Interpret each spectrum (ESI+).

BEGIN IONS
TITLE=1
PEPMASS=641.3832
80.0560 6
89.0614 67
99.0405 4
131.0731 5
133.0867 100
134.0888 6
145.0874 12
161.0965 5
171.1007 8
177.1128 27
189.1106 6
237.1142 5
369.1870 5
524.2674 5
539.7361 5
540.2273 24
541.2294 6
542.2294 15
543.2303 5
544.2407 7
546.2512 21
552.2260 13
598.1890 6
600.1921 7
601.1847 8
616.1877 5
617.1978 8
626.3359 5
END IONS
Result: Low-mass fragments fit 145.0874 C7H13O3+, 133.0867 C6H13O3+. Possible markers: 133.0867 (polyethylene glycol unit). No formula scored well. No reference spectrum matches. Observed at 241 s.

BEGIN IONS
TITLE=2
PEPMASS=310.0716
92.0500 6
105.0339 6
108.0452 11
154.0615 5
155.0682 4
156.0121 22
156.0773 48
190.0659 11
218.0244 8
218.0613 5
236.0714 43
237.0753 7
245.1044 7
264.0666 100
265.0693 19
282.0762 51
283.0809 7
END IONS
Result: C17H12NO5+; most likely C17H11NO5 as [M+H]+. No structure assigned. Observed at 233 s.
Annotated peaks: 282.0762: C16H12NO4+ loss of CO | 264.0666: C16H10NO3+ loss of CH2O2 | 236.0714: C15H10NO2+ loss of C2H2O3 | 218.0613: C15H8NO+ loss of C2H4O4 | 190.0659: C14H8N+ loss of C3H4O5 | 108.0452: C6H6NO+ | 105.0339: C7H5O+ | 92.0500: C6H6N+

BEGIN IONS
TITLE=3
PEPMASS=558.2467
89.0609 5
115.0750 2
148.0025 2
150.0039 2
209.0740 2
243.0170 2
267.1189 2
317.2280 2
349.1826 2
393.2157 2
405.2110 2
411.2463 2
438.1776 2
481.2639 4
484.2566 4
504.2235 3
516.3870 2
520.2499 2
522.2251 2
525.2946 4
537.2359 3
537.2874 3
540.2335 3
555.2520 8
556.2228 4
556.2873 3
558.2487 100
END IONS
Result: Losses from the precursor: 2 H2O to 522.2251. Low-mass fragments fit 89.0609 C4H9O2+. Possible markers: 89.0609 (polyethylene glycol unit). No formula scored well. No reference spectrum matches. Observed at 246 s.

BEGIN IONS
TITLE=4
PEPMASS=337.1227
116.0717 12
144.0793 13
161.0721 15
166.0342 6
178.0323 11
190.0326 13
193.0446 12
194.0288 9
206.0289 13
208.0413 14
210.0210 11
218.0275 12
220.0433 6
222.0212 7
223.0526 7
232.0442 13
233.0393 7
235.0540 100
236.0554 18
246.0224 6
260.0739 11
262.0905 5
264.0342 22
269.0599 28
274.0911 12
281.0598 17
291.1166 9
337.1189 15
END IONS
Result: Losses from the precursor: C4H8 to 281.0598, C5H8 to 269.0599. Tentative formulas, best first: C16H21N2O4S+, score 0.74. Top candidate: [M+H]+ of C16H20N2O4S. Assuming C16H21N2O4S+: peaks explained: 291.1166 C15H19N2O2S+, 281.0598 C12H13N2O4S+, 274.0911 C15H16NO2S+, 269.0599 C11H13N2O4S+, 264.0342 C12H10NO4S+, 262.0905 C14H16NO2S+, 260.0739 C14H14NO2S+, 235.0540 C11H11N2O2S+, 233.0393 C11H9N2O2S+, 232.0442 C12H10NO2S+, 220.0433 C11H10NO2S+, 218.0275 C11H8NO2S+, 206.0289 C10H8NO2S+, 194.0288 C9H8NO2S+, 193.0446 C9H9N2OS+, 190.0326 C10H8NOS+, 178.0323 C9H8NOS+, 161.0721 C9H9N2O+, 116.0717 C5H10NO2+. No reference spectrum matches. Observed at 190 s.

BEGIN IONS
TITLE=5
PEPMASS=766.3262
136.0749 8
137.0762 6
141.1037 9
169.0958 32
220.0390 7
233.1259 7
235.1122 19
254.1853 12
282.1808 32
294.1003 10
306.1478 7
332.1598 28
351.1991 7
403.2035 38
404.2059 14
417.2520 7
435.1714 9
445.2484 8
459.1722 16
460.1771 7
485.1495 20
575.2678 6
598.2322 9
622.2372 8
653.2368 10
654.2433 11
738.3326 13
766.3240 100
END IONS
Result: Losses from the precursor: CO to 738.3326. Low-mass fragments fit 141.1037 C7H13N2O+. No formula scored well. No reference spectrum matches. Observed at 207 s.

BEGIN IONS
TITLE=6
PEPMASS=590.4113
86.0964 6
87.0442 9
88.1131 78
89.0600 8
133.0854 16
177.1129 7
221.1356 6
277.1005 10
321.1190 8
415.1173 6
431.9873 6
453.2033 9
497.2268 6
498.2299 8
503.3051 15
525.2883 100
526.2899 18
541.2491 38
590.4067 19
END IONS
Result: Low-mass fragments fit 89.0600 C4H9O2+, 88.1131 C5H14N+, 87.0442 C4H7O2+, 86.0964 C5H12N+. No formula scored well. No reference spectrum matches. Observed at 195 s.

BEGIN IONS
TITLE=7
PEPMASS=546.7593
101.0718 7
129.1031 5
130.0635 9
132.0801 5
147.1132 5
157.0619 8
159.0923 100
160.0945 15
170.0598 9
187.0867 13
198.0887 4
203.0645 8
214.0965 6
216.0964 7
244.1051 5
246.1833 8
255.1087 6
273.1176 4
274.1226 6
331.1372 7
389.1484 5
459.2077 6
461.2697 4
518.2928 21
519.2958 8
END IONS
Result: Low-mass fragments fit 159.0923 C10H11N2+, 101.0718 C4H9N2O+. Possible markers: 159.0923 (tryptophan immonium). No formula scored well. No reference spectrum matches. Observed at 209 s.

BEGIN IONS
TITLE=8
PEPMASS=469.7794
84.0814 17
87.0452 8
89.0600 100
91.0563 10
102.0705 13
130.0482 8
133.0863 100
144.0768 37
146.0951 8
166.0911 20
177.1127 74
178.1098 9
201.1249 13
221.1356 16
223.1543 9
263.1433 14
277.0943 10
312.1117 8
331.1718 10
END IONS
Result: Low-mass fragments fit 144.0768 C5H10N3O2+, 89.0600 C4H9O2+, 87.0452 C4H7O2+, 84.0814 C5H10N+. Possible markers: 89.0600 (polyethylene glycol unit), 84.0814 (lysine or pipecolate immonium). No formula scored well. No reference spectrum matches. Observed at 229 s.

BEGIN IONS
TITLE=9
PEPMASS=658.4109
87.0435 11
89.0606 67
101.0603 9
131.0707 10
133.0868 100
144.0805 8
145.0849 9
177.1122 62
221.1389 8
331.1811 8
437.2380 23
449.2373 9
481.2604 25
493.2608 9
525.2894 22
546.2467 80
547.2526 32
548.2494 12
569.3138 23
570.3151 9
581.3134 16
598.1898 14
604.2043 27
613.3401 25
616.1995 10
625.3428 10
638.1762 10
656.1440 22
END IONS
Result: Low-mass fragments fit 144.0805 C10H10N+, 133.0868 C6H13O3+, 101.0603 C5H9O2+, 89.0606 C4H9O2+, 87.0435 C4H7O2+. Possible markers: 133.0868 (polyethylene glycol unit), 89.0606 (polyethylene glycol unit). No formula scored well. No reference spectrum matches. Observed at 242 s.

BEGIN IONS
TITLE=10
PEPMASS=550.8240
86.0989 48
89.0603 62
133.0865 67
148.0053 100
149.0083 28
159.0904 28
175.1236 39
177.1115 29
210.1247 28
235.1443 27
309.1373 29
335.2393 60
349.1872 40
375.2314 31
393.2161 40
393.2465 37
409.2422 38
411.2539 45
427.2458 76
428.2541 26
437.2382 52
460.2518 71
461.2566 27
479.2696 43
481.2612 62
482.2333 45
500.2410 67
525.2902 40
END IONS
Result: Low-mass fragments fit 89.0603 C4H9O2+. Possible markers: 89.0603 (polyethylene glycol unit). No formula scored well. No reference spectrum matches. Observed at 231 s.

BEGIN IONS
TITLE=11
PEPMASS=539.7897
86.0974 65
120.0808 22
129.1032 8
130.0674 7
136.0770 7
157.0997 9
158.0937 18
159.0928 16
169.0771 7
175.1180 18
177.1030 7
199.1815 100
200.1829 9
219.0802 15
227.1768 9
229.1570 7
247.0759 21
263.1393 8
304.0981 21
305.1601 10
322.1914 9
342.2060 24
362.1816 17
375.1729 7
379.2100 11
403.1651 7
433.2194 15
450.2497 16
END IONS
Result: Low-mass fragments fit 136.0770 C8H10NO+, 129.1032 C6H13N2O+, 120.0808 C8H10N+, 86.0974 C5H12N+. Possible markers: 120.0808 (phenylalanine immonium), 86.0974 (leucine or isoleucine immonium). No formula scored well. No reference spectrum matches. Observed at 226 s.

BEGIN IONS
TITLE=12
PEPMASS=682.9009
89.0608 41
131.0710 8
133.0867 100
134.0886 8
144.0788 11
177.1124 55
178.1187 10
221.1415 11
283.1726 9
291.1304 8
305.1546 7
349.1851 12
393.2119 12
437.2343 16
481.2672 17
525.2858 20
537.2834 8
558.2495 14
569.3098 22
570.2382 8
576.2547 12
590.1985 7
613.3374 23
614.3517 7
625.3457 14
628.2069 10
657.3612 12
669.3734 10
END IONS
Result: Low-mass fragments fit 133.0867 C6H13O3+, 131.0710 C6H11O3+, 89.0608 C4H9O2+. Possible markers: 133.0867 (polyethylene glycol unit), 89.0608 (polyethylene glycol unit). No formula scored well. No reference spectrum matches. Observed at 243 s.

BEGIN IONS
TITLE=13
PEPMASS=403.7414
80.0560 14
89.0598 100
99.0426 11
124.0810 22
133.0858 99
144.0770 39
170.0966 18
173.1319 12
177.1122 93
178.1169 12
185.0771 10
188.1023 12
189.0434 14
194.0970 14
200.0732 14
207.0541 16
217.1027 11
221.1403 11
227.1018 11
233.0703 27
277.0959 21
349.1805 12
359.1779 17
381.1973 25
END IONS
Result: Low-mass fragments fit 170.0966 C12H12N+, 144.0770 C5H10N3O2+, 89.0598 C4H9O2+. Possible markers: 89.0598 (polyethylene glycol unit). No formula scored well. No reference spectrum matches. Observed at 220 s.

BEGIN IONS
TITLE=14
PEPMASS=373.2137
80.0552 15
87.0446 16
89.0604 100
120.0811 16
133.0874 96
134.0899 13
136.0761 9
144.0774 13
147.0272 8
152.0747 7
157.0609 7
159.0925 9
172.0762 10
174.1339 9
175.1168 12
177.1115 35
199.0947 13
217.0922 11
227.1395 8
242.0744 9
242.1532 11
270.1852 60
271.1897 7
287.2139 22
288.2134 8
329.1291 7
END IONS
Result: Losses from the precursor: C3H2O3 to 287.2139. Low-mass fragments fit 159.0925 C10H11N2+, 157.0609 C6H9N2O3+, 133.0874 C6H13O3+, 120.0811 C8H10N+, 89.0604 C4H9O2+, 87.0446 C4H7O2+. Possible markers: 133.0874 (polyethylene glycol unit), 120.0811 (phenylalanine immonium), 89.0604 (polyethylene glycol unit). No formula scored well. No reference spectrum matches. Observed at 217 s.

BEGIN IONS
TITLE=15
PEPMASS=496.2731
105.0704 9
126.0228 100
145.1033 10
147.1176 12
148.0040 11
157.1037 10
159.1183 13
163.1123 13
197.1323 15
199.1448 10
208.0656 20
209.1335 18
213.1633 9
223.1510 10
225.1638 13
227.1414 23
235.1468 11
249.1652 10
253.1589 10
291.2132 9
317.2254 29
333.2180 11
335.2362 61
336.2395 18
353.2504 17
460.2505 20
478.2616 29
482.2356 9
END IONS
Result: [M+H-H2O]+ of C26H43NO7S; probably CC(CCC(=O)NCCS(=O)(=O)O)C1CCC2C3C(O)CC4CC(=O)CCC4(C)C3CC(O)C12C or a near isomer. Likely class: Steroids and steroid derivatives. Observed at 243 s.
Candidates, with the chance of each: CC(CCC(=O)NCCS(=O)(=O)O)C1CCC2C3C(O)CC4CC(=O)CCC4(C)C3CC(O)C12C as [M+H-H2O]+ (19%) | CC(CCC(=O)NCCS(=O)(=O)O)C1CCC2C3CCC4CC(=O)CCC4(C)C3=CC(O)C12C as [M+H]+ (in silico) (11%) | none of these (70%)
Annotated peaks: 478.2616: C26H40NO5S+ loss of H2O | 253.1589: C18H21O+ | 249.1652: C19H21+ | 225.1638: C17H21+ | 209.1335: C16H17+ | 208.0656: C7H14NO4S+ | 197.1323: C15H17+ | 163.1123: C11H15O+ | 159.1183: C12H15+ | 147.1176: C11H15+ | 126.0228: C2H8NO3S+ | 105.0704: C8H9+

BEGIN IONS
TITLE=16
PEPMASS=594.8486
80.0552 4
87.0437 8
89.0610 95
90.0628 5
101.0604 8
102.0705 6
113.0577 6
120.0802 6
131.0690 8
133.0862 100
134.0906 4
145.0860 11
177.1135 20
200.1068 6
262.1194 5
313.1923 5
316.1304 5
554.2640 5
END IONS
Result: Low-mass fragments fit 101.0604 C5H9O2+, 89.0610 C4H9O2+, 87.0437 C4H7O2+. Possible markers: 89.0610 (polyethylene glycol unit). No formula scored well. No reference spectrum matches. Observed at 237 s.

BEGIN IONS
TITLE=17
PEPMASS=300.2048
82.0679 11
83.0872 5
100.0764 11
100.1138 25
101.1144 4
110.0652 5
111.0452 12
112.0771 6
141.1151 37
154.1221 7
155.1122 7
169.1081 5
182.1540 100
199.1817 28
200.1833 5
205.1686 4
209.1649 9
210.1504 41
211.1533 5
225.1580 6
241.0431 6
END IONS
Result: Low-mass fragments fit 112.0771 C6H10NO+, 100.0764 C5H10NO+. No formula scored well. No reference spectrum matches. Observed at 221 s.

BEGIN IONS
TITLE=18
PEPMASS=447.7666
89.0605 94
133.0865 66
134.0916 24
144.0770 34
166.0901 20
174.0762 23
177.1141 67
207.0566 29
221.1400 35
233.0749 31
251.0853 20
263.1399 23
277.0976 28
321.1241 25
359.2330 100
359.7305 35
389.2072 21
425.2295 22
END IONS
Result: Low-mass fragments fit 144.0770 C5H10N3O2+, 89.0605 C4H9O2+. Possible markers: 89.0605 (polyethylene glycol unit). No formula scored well. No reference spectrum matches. Observed at 227 s.

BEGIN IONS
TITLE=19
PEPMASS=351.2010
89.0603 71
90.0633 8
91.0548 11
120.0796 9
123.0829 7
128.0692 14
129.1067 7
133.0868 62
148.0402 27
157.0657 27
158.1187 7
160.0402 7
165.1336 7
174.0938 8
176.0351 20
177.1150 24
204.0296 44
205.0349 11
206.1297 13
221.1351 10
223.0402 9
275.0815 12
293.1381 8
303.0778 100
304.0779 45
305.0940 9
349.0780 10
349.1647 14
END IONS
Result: Low-mass fragments fit 158.1187 C8H16NO2+, 133.0868 C6H13O3+, 91.0548 C7H7+, 89.0603 C4H9O2+. Possible markers: 133.0868 (polyethylene glycol unit), 89.0603 (polyethylene glycol unit). No formula scored well. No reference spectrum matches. Observed at 213 s.

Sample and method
Source given for the study: fish gut microbiome
Instrument: maXis
Material: gut microbiome culture with seaweed
Method: maXis LC-MS/MS
Title: Seaweed Digestion Cultures
